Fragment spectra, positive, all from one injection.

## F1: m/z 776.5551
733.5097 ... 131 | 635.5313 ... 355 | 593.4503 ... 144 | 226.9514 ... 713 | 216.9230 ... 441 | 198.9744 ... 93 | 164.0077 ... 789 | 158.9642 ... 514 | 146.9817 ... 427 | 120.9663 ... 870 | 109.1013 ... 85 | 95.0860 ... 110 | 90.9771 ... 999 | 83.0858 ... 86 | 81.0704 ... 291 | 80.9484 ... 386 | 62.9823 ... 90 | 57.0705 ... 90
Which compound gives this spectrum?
By mass alone: 109.1013 C8H13+, 95.0860 C7H11+, 83.0858 C6H11+, 81.0704 C6H9+, 57.0705 C4H9+. Retention 4674 s.

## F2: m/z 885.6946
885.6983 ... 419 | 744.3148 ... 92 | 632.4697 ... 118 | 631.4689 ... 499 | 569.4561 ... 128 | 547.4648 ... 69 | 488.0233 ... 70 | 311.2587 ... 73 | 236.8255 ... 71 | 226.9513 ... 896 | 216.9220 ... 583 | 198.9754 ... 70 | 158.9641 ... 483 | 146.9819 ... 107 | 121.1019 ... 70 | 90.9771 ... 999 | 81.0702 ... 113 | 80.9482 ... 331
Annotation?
By mass alone: 121.1019 C9H13+, 81.0702 C6H9+. Retention 4685 s.

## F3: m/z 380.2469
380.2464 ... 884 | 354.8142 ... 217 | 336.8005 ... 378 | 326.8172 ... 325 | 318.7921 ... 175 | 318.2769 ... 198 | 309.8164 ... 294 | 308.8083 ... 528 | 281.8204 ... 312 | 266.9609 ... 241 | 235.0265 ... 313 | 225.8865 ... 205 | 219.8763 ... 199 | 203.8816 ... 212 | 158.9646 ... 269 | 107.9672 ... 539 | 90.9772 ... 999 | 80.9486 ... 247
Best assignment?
Not annotated. Retention 4704 s.

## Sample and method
Organism: Vulcanidas insolatus
MS platform: Q Exactive
Preparation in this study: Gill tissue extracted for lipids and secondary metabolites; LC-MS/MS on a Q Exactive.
Material: gill tissue
Dataset: Bathymodiolus comp
